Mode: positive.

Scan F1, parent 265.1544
(84.0809 5%) = C5H10N+ loss of C9H11NO3, (86.0965 5%) = C5H12N+ loss of C9H9NO3, (100.0756 24%) = C5H10NO+ loss of C9H11NO2, (120.0808 100%) = C8H10N+ loss of C6H11NO3, (121.0841 4%), (122.0712 5%), (131.0490 3%), (149.0597 3%), (166.0863 63%) = C9H12NO2+ loss of C5H9NO, (167.0899 2%), (200.1280 4%) = C10H18NO3+ loss of C4H3N, (228.1230 2%), (246.1334 3%)
Which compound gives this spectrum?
Tentatively 2-(5-aminopentanoylamino)-3-phenylpropanoic acid, NCCCCC(=O)NC(Cc1ccccc1)C(=O)O or a related isomer (C14H20N2O3, [M+H]+). Retention 0.5 min.
Possible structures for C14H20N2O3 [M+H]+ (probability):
  2-(5-aminopentanoylamino)-3-phenylpropanoic acid, NCCCCC(=O)NC(Cc1ccccc1)C(=O)O, p=0.24
  2-(4-aminopentanoylamino)-3-phenylpropanoic acid, CC(N)CCC(=O)NC(Cc1ccccc1)C(=O)O, p=0.11
  2-[(4-amino-2-methylbutanoyl)amino]-3-phenylpropanoic acid, CC(CCN)C(=O)NC(Cc1ccccc1)C(=O)O, p=0.04
  something else, p=0.61

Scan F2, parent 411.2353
(86.0965 16%) = C5H12N+, (132.1019 3%), (137.0458 5%), (142.1227 16%) = C8H16NO+, (159.0279 3%), (159.1493 100%) = C8H19N2O+, (160.1529 4%)
Best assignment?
Likely formula C17H34N2O9 ([M+H]+, ion C17H35N2O9+). This scan alone may not settle the call. Retention 0.4 min.

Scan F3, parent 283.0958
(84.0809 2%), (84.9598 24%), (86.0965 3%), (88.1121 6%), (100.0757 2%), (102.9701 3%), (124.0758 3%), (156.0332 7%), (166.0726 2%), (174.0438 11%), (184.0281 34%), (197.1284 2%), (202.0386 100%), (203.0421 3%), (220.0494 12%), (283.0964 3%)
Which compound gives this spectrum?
Reads as calcium adduct ion (CaC11H19N2O4+). Retention 0.5 min.

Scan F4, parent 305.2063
(84.0809 11%) = C5H10N+, (86.0601 3%), (86.0965 19%) = C5H12N+, (95.0491 6%) = C6H7O+, (98.0965 4%), (110.0601 4%) = C6H8NO+ loss of C8H21NO4, (114.0914 2%), (140.1070 3%), (142.1227 9%) = C8H16NO+ loss of C6H13NO4, (157.1337 8%) = C8H17N2O+ loss of C6H12O4, (159.1493 7%) = C8H19N2O+ loss of C6H10O4, (174.1601 7%), (178.1226 21%) = C11H16NO+ loss of C3H13NO4, (195.1493 4%), (251.1753 100%) = C14H23N2O2+ loss of 3 H2O, (252.1786 7%), (269.1856 5%) = C14H25N2O3+ loss of 2 H2O, (287.1947 5%), (305.2062 4%) = C14H29N2O5+ (precursor)
Identity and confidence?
Best ion formula, uncertain: C14H29N2O5+. Retention 0.4 min.

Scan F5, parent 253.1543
(59.0496 4%) = C3H7O+ loss of C10H14N2O2, (70.0654 24%) = C4H8N+ loss of C9H13NO3, (72.0810 57%) = C4H10N+ loss of C9H11NO3, (84.0809 17%) = C5H10N+ loss of C8H11NO3, (86.0965 16%) = C5H12N+ loss of C8H9NO3, (87.0441 14%) = C4H7O2+ loss of C9H14N2O, (89.0597 26%), (100.0756 12%) = C5H10NO+ loss of C8H11NO2, (103.0389 36%) = C4H7O3+ loss of C9H14N2, (110.0714 3%), (116.0706 4%) = C5H10NO2+ loss of C8H11NO, (120.0807 8%) = C8H10N+ loss of C5H11NO3, (121.0858 9%) = C5H13O3+ loss of C8H8N2, (123.0440 27%) = C7H7O2+ loss of C6H14N2O, (131.0702 8%) = C6H11O3+ loss of C7H10N2, (133.0858 14%), (136.0757 7%) = C8H10NO+ loss of C5H11NO2, (137.0458 32%), (139.0500 10%), (148.1120 6%) = C10H14N+ loss of C3H7NO3, (149.0122 4%), (165.0546 32%) = C9H9O3+ loss of C4H12N2, (173.0121 4%), (182.0811 5%) = C9H12NO3+ loss of C4H9N, (195.1125 4%) = C10H15N2O2+ loss of C3H6O, (206.1171 5%) = C12H16NO2+ loss of CH5NO, (207.1250 4%), (207.1492 4%) = C12H19N2O+ loss of CH2O2, (230.0700 6%), (234.1122 4%), (235.1064 5%), (235.1404 5%), (236.1278 86%) = C13H18NO3+ loss of NH3, (237.1302 6%), (237.1592 5%), (253.1540 100%) = C13H21N2O3+ (precursor)
What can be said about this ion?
Tentatively NCCCCNC(Cc1ccc(O)cc1)C(=O)O (C13H20N2O3, [M+H]+). Retention 0.5 min.
Possible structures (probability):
  NCCCCNC(Cc1ccc(O)cc1)C(=O)O as [M+H]+, p=0.55
  N-(4-aminobutyl)-3-(3,4-dihydroxyphenyl)propanimidic acid, NCCCCNC(=O)CCc1ccc(O)c(O)c1 as [M+H]+, p=0.18
  3-(3,4-dihydroxyphenyl)-1-pyrrolidin-1-ylpropan-1-one, O=C(CCc1ccc(O)c(O)c1)N1CCCC1 as [M+NH4]+, p=0.04
  something else, p=0.23

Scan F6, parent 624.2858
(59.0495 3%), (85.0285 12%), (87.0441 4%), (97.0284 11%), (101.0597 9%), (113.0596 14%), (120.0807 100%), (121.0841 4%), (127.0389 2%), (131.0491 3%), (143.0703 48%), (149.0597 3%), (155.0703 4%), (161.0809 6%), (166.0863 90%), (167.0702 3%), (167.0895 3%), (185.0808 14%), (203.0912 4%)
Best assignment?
Tentative formulas, best first: C27H46NO15+ (94% of fragment height). The first would be C27H42O15 as [M+NH4]+. Under C27H46NO15+: fragment formulas: 185.0808 C9H13O4+, 166.0863 C9H12NO2+, 161.0809 C7H13O4+, 155.0703 C8H11O3+, 143.0703 C7H11O3+, 113.0596 C6H9O2+, 101.0597 C5H9O2+, 97.0284 C5H5O2+, 87.0441 C4H7O2+, 85.0285 C4H5O2+. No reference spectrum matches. Retention 0.5 min.

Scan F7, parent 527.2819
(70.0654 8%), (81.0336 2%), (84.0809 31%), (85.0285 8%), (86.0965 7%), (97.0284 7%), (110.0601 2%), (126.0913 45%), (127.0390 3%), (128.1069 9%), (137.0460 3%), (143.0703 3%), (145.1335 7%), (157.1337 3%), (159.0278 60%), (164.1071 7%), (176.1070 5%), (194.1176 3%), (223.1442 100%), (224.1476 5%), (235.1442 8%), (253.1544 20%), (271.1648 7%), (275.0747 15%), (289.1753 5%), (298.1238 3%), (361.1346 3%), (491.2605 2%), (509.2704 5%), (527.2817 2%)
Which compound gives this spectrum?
By mass alone: 164.1071 C10H14NO+, 145.1335 C7H17N2O+, 128.1069 C7H14NO+, 126.0913 C7H12NO+, 97.0284 C5H5O2+, 86.0965 C5H12N+, 85.0285 C4H5O2+, 84.0809 C5H10N+, 70.0654 C4H8N+. Often a marker: 84.0809 (lysine or pipecolate immonium); isomers are possible. Tentative formulas, best first: C23H39N6O8+ (100% of fragment height). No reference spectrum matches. Retention 0.4 min.

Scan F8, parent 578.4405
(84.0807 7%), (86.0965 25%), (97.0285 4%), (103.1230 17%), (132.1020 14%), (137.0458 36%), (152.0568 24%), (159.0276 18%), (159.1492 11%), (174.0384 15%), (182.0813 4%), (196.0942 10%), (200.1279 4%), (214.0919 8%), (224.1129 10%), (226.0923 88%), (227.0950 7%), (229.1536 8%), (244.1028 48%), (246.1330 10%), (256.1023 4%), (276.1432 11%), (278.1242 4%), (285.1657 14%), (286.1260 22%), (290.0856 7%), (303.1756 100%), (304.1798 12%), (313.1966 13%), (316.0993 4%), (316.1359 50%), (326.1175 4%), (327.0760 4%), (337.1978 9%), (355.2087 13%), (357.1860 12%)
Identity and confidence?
By mass alone: 159.1492 C8H19N2O+, 137.0458 C5H5N4O+, 132.1020 C6H14NO2+, 103.1230 C5H15N2+, 86.0965 C5H12N+, 84.0807 C5H10N+. Often a marker: 86.0965 (leucine or isoleucine immonium); isomers are possible. Formula: undetermined. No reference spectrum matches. Retention 0.4 min.

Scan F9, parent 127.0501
(54.0343 1%), (56.0499 2%) = C3H6N+ loss of C2HNO2, (56.9652 2%), (68.9825 1%), (69.0701 1%), (81.0700 1%), (82.0138 1%), (82.0288 2%) = C4H4NO+ loss of CH3NO, (82.0652 1%), (84.0445 9%) = C4H6NO+ loss of HNCO, (84.0809 1%), (84.9598 15%), (86.0600 1%), (86.0965 1%), (86.9927 3%), (100.0243 6%), (100.0756 1%), (102.9702 2%), (105.0033 4%), (109.0396 8%) = C5H5N2O+ loss of H2O, (110.0236 29%) = C5H4NO2+ loss of NH3, (111.0270 1%), (118.0348 2%), (123.0138 1%), (127.0501 100%) = C5H7N2O2+ (precursor)
Which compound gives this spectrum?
Likely Thymine, Cc1cnc(O)nc1O (C5H6N2O2, [M+H]+). Retention 0.4 min.
Possible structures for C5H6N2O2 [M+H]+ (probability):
  Thymine, Cc1cnc(O)nc1O, p=0.88
  something else, p=0.12

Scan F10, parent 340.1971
(70.0655 2%), (72.0810 18%) = C4H10N+, (84.0809 7%) = C5H10N+, (86.0965 90%) = C5H12N+, (87.0441 5%) = C4H7O2+, (87.0997 3%), (89.0597 2%), (89.1074 17%), (103.0390 6%) = C4H7O3+, (128.1069 3%), (130.0862 2%), (132.1019 100%) = C6H14NO2+, (133.1055 4%), (137.0458 4%), (143.1178 4%), (145.1335 10%), (163.0965 12%) = C7H15O4+ loss of C7H15NO4, (189.1231 4%), (191.0916 4%) = C8H15O5+ loss of C6H15NO3, (209.1023 10%) = C8H17O6+ loss of C6H13NO2
Annotation?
Best ion formula, uncertain: C14H30NO8+. Retention 0.4 min.

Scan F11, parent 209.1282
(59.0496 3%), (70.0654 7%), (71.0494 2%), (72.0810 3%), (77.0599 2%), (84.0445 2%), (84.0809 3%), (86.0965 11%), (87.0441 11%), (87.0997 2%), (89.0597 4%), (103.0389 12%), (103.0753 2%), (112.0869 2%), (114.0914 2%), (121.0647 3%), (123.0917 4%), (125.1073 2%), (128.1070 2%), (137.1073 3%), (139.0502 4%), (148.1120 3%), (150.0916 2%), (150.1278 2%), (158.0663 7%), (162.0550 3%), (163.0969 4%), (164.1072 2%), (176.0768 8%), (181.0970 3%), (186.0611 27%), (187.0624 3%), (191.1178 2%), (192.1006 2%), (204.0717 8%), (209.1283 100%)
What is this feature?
Best ion formula, uncertain: C11H17N2O2+. Retention 0.4 min.

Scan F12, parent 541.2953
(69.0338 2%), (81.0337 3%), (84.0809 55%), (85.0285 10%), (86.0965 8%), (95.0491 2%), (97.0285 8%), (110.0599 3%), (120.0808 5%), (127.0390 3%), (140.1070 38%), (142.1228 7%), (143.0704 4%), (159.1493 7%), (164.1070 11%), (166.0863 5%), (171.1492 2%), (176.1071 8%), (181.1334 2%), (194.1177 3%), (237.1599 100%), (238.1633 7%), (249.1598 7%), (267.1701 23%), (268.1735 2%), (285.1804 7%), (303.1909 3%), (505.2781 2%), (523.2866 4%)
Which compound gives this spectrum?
Tentative formulas, best first: C23H45N2O12+ (96% of fragment height). The first would be C23H44N2O12 as [M+H]+. Under C23H45N2O12+: fragment formulas: 523.2866 C23H43N2O11+, 285.1804 C14H25N2O4+, 267.1701 C14H23N2O3+, 249.1598 C14H21N2O2+, 237.1599 C13H21N2O2+, 176.1071 C11H14NO+, 166.0863 C9H12NO2+, 164.1070 C10H14NO+, 159.1493 C8H19N2O+, 142.1228 C8H16NO+, 140.1070 C8H14NO+, 120.0808 C8H10N+, 97.0285 C5H5O2+, 86.0965 C5H12N+, 85.0285 C4H5O2+, 84.0809 C5H10N+. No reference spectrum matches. Retention 0.5 min.

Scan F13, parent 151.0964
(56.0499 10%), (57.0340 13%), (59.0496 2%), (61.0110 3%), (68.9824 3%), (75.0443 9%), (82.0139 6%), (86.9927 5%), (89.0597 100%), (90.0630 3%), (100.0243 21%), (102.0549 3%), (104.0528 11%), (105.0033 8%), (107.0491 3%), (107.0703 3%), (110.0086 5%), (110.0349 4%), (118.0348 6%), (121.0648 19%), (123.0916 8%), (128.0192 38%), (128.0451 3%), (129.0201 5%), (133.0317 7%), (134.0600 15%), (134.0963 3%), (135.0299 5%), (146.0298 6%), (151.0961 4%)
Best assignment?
Likely Triethylene glycol, OCCOCCOCCO (C6H14O4, [M+H]+). Retention 0.4 min.

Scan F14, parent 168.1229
(57.0339 3%), (70.0654 4%), (72.0810 6%), (75.0443 4%) = C3H7O2+ loss of C3H11NO2, (83.0604 2%), (84.0808 5%), (84.9598 5%), (86.0965 6%), (89.0597 100%) = C4H9O2+ from *CCOCCO, (90.0630 3%), (95.0603 3%), (97.0761 2%), (98.0964 2%), (104.0575 3%), (107.0492 2%), (107.0702 6%) = C4H11O3+ from *OCCOCCO, (108.0443 3%), (120.0808 16%), (121.0842 65%), (122.0877 6%), (124.0505 4%), (126.0914 2%), (128.0192 3%), (132.0525 2%), (133.0859 10%) = C6H13O3+ loss of H2O + NH3, (140.0706 5%), (146.0297 3%), (149.1073 6%), (150.0547 5%), (150.0915 6%), (151.0966 38%) = C6H15O4+ loss of NH3, (152.0707 3%), (152.1089 2%), (168.1218 2%) = C6H18NO4+ (precursor)
Which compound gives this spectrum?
Likely Triethylene glycol, OCCOCCOCCO (C6H14O4, [M+NH4]+). Retention 0.4 min.
Possible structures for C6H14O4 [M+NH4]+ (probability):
  Triethylene glycol, OCCOCCOCCO, p=0.79
  something else, p=0.21

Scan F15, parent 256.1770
(60.0561 4%), (62.0605 7%) = C2H8NO+ loss of C9H14N4O, (70.0654 18%) = C4H8N+ loss of C7H14N4O2, (72.0811 7%) = C4H10N+ loss of C7H12N4O2, (84.0809 19%) = C5H10N+ loss of C6H12N4O2, (86.0965 13%) = C5H12N+ loss of C6H10N4O2, (98.0601 8%) = C5H8NO+ loss of C6H14N4O, (98.0964 4%) = C6H12N+ loss of C5H10N4O2, (100.0757 13%) = C5H10NO+ loss of C6H12N4O, (112.0758 4%) = C6H10NO+ loss of C5H12N4O, (112.0869 4%) = C5H10N3+ loss of C6H12N2O2, (125.0711 4%) = C6H9N2O+ loss of C5H13N3O, (126.0913 5%) = C7H12NO+ loss of C4H10N4O, (128.1070 4%) = C7H14NO+ loss of C4H8N4O, (148.1120 8%), (152.1071 3%), (157.1337 9%) = C8H17N2O+ loss of C3H5N3O, (158.0811 4%), (164.0705 6%), (165.1386 4%) = C10H17N2+ loss of CH5N3O2, (167.1180 5%) = C9H15N2O+ loss of C2H7N3O, (168.1499 3%), (169.1336 24%) = C9H17N2O+ loss of C2H5N3O, (174.0438 8%), (191.1175 3%), (195.1126 34%) = C10H15N2O2+ loss of CH7N3, (196.1162 14%), (196.1439 3%), (197.1285 88%) = C10H17N2O2+ loss of CH5N3, (198.1319 5%), (225.1599 5%), (229.0861 3%), (238.1194 26%), (239.1222 11%), (239.1502 14%) = C11H19N4O2+ loss of NH3, (256.1770 100%) = C11H22N5O2+ (precursor)
What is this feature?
Best ion formula, uncertain: C11H22N5O2+. Retention 0.5 min.
Possible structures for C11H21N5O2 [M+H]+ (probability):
  CC(C)C1NC(=O)C(CCCNC(=N)N)NC1=O (in silico), p=0.17
  something else, p=0.83

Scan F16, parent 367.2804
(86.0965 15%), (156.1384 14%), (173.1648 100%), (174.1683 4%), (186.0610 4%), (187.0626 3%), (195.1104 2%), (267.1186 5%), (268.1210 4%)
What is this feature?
By mass alone: 173.1648 C9H21N2O+, 156.1384 C9H18NO+, 86.0965 C5H12N+. Often a marker: 86.0965 (leucine or isoleucine immonium); isomers are possible. Formula: undetermined. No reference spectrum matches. Retention 0.5 min.

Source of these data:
Organism or sample type: Homo sapiens
Mass spectrometer: Q Exactive
Study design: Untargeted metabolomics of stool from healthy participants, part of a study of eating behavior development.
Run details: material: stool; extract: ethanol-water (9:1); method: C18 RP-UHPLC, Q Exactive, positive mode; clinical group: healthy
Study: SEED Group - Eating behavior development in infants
